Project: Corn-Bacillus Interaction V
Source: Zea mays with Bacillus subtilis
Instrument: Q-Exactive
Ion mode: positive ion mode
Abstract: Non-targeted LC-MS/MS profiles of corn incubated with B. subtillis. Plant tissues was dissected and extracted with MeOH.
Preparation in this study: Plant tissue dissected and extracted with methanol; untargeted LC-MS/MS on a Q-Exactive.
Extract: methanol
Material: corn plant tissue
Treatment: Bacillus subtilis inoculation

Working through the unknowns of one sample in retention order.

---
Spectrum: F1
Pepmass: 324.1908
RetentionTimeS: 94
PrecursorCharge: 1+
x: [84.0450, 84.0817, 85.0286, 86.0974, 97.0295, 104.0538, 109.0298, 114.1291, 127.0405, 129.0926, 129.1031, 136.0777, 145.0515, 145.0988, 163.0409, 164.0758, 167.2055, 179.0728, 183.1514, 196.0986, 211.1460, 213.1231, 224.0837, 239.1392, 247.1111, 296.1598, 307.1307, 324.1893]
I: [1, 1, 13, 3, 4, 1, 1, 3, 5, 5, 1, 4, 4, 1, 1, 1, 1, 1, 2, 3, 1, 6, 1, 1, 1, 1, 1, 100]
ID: Small ions: 129.1031 C6H13N2O+, 97.0295 C5H5O2+, 86.0974 C5H12N+, 85.0286 C4H5O2+, 84.0817 C5H10N+, 84.0450 C4H6NO+.

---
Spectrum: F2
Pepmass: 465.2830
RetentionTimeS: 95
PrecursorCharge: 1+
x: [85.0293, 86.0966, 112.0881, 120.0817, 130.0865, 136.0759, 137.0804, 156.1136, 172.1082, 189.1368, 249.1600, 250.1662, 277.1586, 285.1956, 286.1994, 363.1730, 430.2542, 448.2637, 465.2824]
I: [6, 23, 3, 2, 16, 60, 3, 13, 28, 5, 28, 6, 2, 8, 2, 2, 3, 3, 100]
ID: Small ions: 86.0966 C5H12N+, 85.0293 C4H5O2+.

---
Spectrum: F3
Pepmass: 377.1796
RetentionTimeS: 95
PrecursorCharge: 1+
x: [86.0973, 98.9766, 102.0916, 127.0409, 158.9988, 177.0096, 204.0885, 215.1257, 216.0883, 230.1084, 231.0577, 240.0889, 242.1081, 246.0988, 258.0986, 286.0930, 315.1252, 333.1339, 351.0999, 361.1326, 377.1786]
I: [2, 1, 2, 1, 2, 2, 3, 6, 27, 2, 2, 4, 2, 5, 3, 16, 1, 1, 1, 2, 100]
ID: Ion formula probably C15H30NaO9+. A better scan would help confirm this.

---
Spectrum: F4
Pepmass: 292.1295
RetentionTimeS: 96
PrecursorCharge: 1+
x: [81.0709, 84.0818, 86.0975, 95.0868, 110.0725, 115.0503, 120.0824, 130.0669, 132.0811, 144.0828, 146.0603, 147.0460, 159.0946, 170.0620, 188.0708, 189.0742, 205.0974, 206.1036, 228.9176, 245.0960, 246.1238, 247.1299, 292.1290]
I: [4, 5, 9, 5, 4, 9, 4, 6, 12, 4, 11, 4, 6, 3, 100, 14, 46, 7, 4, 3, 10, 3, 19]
assignment: ["C6H9+", "C5H10N+", "C5H12N+", null, null, "C4H7N2O2+ (C10H11NO2 lost)", null, null, "C9H10N+ (C5H8N2O4 lost)", null, "C9H8NO+ (C5H10N2O3 lost)", null, null, null, "C11H10NO2+ (C3H8N2O2 lost)", null, "C11H13N2O2+ (C3H5NO2 lost)", null, null, null, "C13H16N3O2+ (CH2O2 lost)", null, "C14H18N3O4+ (precursor)"]
ID: [M+H]+ of C14H17N3O4; probably NC(CO)C(=O)NC(Cc1c[nH]c2ccccc12)C(=O)O or a near isomer. Class: Carboxylic acids and derivatives. Confidence 0.71.
Ranked candidates for C14H17N3O4 [M+H]+: NC(CO)C(=O)NC(Cc1c[nH]c2ccccc12)C(=O)O 0.71 | none of these 0.29

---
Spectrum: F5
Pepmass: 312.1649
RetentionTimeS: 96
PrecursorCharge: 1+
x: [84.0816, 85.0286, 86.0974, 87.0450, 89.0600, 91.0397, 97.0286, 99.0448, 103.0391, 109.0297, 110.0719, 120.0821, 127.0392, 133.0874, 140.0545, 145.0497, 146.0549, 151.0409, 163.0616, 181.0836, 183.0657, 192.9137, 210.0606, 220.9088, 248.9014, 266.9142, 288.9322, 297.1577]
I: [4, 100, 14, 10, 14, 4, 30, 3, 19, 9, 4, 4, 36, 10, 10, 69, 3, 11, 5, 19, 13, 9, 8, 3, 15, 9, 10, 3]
assignment: [null, "C4H5O2+", null, "C4H7O2+", "C4H9O2+", null, "C5H5O2+", null, "C4H7O3+", null, null, null, "C6H7O3+ (C6H19NO5 lost)", null, null, "C6H9O4+ (C6H17NO4 lost)", null, null, null, null, "C9H11O4+ (C3H15NO4 lost)", null, "C6H12NO7+ (C6H14O lost)", null, null, null, null, null]
ID: Likely formula C12H22O8 ([M+NH4]+, ion C12H26NO8+). Another ion of the same compound would help confirm this. Confidence 0.75.

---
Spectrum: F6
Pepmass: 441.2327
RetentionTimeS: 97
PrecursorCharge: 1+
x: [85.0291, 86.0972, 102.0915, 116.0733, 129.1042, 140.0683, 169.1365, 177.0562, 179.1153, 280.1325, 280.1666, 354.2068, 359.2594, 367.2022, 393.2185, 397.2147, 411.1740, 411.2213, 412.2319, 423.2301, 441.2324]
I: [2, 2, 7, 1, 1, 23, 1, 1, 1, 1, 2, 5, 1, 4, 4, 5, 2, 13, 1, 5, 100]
assignment: ["C4H5O2+", "C5H12N+", "C5H12NO+", null, null, "C5H11NNaO2+", null, null, "C8H16N2NaO+", null, null, null, null, null, null, null, null, "C17H32N4NaO6+ (CH2O lost)", null, null, "C18H34N4NaO7+ (precursor)"]
ID: Ion formula probably C18H34N4NaO7+. Another ion of the same compound would help confirm this. Confidence 0.72.

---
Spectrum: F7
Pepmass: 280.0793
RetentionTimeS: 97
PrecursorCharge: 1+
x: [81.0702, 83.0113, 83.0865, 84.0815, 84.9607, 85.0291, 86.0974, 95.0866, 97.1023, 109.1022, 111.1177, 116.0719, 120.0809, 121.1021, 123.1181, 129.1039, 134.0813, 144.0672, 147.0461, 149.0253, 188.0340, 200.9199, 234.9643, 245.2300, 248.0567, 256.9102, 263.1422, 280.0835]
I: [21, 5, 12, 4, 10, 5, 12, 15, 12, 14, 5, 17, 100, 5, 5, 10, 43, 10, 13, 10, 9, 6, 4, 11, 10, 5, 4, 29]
assignment: ["C6H9+ (C5H6NNaO6 lost)", "C2H4NaO2+ (C9H11NO4 lost)", "C6H11+ (C5H4NNaO6 lost)", "C5H10N+ (C6H5NaO6 lost)", null, "C4H5O2+ (C7H10NNaO4 lost)", "C5H12N+ (C6H3NaO6 lost)", "C7H11+ (C4H4NNaO6 lost)", "C7H13+ (C4H2NNaO6 lost)", "C8H13+ (C3H2NNaO6 lost)", "C8H15+ (C3NNaO6 lost)", null, "C8H10N+ (C3H5NaO6 lost)", "C9H13+ (C2H2NNaO6 lost)", null, null, "C5H12NO3+ (C6H3NaO3 lost)", null, null, null, "C10H6NO3+ (CH9NaO3 lost)", null, null, null, null, null, null, null]
ID: Ion formula probably C11H15NNaO6+. A better scan would help confirm this. Confidence 0.76.

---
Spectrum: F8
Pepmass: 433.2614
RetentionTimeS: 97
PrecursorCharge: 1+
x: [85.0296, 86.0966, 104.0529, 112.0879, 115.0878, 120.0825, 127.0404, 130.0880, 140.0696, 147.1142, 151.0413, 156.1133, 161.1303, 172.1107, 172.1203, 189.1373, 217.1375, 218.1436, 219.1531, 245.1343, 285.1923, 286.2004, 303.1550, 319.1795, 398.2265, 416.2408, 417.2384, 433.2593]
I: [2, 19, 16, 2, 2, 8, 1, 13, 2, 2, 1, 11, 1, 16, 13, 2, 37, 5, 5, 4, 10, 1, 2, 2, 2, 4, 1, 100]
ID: Small ions: 115.0878 C5H11N2O+, 86.0966 C5H12N+.

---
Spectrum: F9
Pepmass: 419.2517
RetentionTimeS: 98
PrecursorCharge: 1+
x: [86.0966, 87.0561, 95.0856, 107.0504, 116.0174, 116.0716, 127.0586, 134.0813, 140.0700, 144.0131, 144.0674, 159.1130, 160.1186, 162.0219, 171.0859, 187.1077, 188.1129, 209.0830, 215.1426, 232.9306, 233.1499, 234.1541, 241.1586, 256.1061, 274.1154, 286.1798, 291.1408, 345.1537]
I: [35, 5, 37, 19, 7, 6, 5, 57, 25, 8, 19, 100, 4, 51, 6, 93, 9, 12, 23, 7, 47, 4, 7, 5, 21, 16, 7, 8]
assignment: ["C5H12N+", "C3H7N2O+", "C7H11+", null, null, "C5H10NO2+", null, "C5H12NO3+", "C7H10NO2+", "CH6NO7+", "C9H8N2+•", "C7H15N2O2+", null, null, null, "C8H15N2O3+", null, "C12H9N4+", "C15H19O+", null, "C10H21N2O4+ (C8H14N2O3 lost)", null, null, null, "C11H18N2O6+•", "C16H22N4O+•", null, null]
ID: Ion formula probably C18H35N4O7+. Confidence 0.74.

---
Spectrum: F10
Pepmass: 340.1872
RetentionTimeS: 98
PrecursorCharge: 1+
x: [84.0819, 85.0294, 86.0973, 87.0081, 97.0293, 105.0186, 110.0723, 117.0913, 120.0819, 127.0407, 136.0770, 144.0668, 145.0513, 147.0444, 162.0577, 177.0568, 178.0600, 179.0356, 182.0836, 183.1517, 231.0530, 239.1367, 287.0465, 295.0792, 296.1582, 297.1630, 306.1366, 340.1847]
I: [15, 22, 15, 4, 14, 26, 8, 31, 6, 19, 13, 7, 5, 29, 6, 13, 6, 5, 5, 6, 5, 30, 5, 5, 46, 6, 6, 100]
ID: Small ions: 120.0819 C8H10N+, 105.0186 C3H5O4+, 97.0293 C5H5O2+, 87.0081 C3H3O3+, 86.0973 C5H12N+, 85.0294 C4H5O2+, 84.0819 C5H10N+.

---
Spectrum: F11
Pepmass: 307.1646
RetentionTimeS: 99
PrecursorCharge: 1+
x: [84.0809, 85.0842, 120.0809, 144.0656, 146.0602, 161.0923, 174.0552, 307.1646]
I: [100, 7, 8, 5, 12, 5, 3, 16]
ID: Candidate ion formulas, none certain: C16H23N2O4+ (88% of fragment height). The first would be C16H22N2O4 as [M+H]+. Assuming C16H23N2O4+: peaks explained: 161.0923 C6H13N2O3+, 146.0602 C9H8NO+, 144.0656 C6H10NO3+, 120.0809 C8H10N+, 84.0809 C5H10N+.

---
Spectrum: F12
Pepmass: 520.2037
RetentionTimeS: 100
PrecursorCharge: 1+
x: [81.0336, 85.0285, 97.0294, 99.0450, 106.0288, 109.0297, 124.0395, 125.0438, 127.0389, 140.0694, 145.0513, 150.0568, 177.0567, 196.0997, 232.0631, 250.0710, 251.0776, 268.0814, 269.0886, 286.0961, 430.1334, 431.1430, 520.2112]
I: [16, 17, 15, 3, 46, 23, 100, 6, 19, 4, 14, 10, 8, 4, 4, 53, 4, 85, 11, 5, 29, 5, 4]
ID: Small ions: 97.0294 C5H5O2+, 85.0285 C4H5O2+.

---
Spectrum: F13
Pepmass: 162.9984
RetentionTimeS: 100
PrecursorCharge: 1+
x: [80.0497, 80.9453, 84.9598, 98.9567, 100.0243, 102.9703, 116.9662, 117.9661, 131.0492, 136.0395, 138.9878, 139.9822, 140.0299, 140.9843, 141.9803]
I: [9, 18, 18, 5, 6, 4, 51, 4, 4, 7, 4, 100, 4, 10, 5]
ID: Likely inorganic or metal-containing ion. Confidence 0.80.

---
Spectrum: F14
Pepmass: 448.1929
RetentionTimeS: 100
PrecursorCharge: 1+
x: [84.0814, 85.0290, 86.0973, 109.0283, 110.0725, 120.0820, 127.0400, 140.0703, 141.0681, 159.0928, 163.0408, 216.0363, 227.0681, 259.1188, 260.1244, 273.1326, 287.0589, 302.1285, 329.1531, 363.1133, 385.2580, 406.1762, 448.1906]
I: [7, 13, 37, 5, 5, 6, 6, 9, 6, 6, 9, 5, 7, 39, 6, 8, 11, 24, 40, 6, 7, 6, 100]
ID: Small ions: 127.0400 C6H7O3+, 120.0820 C8H10N+, 86.0973 C5H12N+, 85.0290 C4H5O2+, 84.0814 C5H10N+.

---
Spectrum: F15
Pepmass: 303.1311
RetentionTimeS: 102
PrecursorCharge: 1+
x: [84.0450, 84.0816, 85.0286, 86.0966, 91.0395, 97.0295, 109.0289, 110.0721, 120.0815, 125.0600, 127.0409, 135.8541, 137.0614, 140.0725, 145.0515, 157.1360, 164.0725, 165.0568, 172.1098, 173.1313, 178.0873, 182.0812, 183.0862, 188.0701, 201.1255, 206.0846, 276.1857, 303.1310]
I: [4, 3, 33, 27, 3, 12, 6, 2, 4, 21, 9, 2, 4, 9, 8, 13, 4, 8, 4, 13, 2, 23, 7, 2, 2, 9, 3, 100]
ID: Small ions: 120.0815 C8H10N+, 97.0295 C5H5O2+, 91.0395 C3H7O3+, 86.0966 C5H12N+, 85.0286 C4H5O2+, 84.0816 C5H10N+, 84.0450 C4H6NO+.

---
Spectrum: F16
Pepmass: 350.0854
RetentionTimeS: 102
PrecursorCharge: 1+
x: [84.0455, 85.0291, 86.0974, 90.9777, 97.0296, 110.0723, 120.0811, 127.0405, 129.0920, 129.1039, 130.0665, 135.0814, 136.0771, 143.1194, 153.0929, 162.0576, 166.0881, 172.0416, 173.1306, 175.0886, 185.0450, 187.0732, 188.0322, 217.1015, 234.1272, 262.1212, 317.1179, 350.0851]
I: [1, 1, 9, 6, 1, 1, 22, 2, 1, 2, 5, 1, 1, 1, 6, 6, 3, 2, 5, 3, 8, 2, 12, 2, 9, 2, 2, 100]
assignment: ["C4H6NO+", "C4H5O2+", "C5H12N+", null, null, null, "C8H10N+", null, "C7H13O2+", null, null, "C9H11O+", null, null, null, null, null, null, null, null, "C8H9O5+ (C6H8NNaO3 lost)", "C10H12NaO2+ (C4H5NO6 lost)", "C8H7NNaO3+ (C6H10O5 lost)", null, null, null, null, "C14H17NNaO8+ (precursor)"]
ID: Likely formula C14H17NO8 ([M+Na]+, ion C14H17NNaO8+). A better scan would help confirm this. Confidence 0.92.
Ranked candidates for C14H17NO8 [M+Na]+: HBOA + O-Hex, O=C1Nc2ccccc2OC1OC1OC(CO)C(O)C(O)C1O 0.31 | O=C1Oc2ccccc2NC1OC1OC(CO)C(O)C(O)C1O 0.05 | none of these 0.64

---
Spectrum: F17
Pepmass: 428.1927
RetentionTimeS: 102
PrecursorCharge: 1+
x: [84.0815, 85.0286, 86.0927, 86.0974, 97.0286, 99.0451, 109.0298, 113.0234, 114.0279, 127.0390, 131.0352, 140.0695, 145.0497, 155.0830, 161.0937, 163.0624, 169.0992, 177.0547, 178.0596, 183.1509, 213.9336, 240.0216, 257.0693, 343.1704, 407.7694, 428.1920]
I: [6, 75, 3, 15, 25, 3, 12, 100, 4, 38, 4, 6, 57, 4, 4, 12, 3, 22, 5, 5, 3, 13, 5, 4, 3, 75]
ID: Small ions: 113.0234 C5H5O3+, 86.0974 C5H12N+, 85.0286 C4H5O2+, 84.0815 C5H10N+.

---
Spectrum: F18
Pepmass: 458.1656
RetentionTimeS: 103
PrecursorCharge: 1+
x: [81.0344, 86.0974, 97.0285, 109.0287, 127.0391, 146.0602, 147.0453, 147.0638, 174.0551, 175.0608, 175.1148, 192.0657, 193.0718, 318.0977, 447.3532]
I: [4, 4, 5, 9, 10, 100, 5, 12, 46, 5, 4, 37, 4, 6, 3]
assignment: [null, "C5H12N+", "C5H5O2+", "C6H5O2+", "C6H7O3+", "C9H8NO+", "C9H7O2+", null, "C10H8NO2+", null, null, "C10H10NO3+", null, null, null]
ID: Ion formula probably C20H28NO11+. Confidence 0.66.

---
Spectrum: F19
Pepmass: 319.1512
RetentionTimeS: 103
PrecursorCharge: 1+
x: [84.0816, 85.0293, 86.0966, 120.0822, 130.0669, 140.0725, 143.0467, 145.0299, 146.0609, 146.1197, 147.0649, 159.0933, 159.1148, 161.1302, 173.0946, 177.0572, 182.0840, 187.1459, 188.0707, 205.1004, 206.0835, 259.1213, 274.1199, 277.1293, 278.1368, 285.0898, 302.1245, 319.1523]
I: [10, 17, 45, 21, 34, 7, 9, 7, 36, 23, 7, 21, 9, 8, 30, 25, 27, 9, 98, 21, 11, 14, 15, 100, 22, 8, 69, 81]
assignment: ["C5H10N+", "C4H5O2+", "C5H12N+", null, null, null, null, null, "C9H8NO+ (C5H11N5O2 lost)", null, null, null, null, null, "C10H11N3+•", null, "C12H10N2+•", null, "C11H10NO2+ (C3H9N5O lost)", null, null, null, null, "C13H17N4O3+ (CH2N2 lost)", "C13H18N4O3+•", null, "C14H16N5O3+ (NH3 lost)", "C14H19N6O3+ (precursor)"]
ID: Ion formula probably C14H19N6O3+. A better scan would help confirm this. Confidence 0.74.
